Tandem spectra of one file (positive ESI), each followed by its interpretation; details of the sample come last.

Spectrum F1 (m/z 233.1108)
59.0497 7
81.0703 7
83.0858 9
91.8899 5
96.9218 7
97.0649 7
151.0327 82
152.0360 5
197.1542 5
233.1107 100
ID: Ion C13H17N2S+, likely [M+H]+ of C13H16N2S; structure open. Confidence 0.84. It comes off at 209 s.
Peak formulas, by exact mass: 233.1107 precursor | 151.0327 C7H7N2S+ | 83.0858 C6H11+ | 81.0703 C6H9+

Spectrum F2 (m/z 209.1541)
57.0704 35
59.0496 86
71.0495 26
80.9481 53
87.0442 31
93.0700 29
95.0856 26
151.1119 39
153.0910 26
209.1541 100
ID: Ion C13H21O2+, likely [M+H]+ of C13H20O2; structure open. Confidence 0.85. It comes off at 207 s.
Peak formulas, by exact mass: 209.1541 precursor | 153.0910 C9H13O2+ | 151.1119 C10H15O+ | 95.0856 C7H11+ | 93.0700 C7H9+ | 87.0442 C4H7O2+ | 71.0495 C4H7O+ | 59.0496 C3H7O+ | 57.0704 C4H9+
Chance of each structure for C13H20O2 [M+H]+: CC(=O)C=CC12OC1(C)CCCC2(C)C 0.12 | 3,6-dimethyl-9-prop-1-en-2-yl-1,4-dioxaspiro[4.5]dec-6-ene, C=C(C)C1CC=C(C)C2(C1)OCC(C)O2 0.03 | none of these 0.85

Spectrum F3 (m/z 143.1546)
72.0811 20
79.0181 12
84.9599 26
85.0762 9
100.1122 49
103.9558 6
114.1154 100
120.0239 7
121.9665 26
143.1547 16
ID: Ion C8H19N2+, likely [M+H]+ of C8H18N2; structure open. Confidence 0.74. It comes off at 209 s.
Peak formulas, by exact mass: 143.1547 precursor | 100.1122 C6H14N+ | 85.0762 C4H9N2+ | 72.0811 C4H10N+

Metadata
MS platform: Q Exactive
Run details: run type: blank
Dataset: IBD Stool Samples Metabolomics
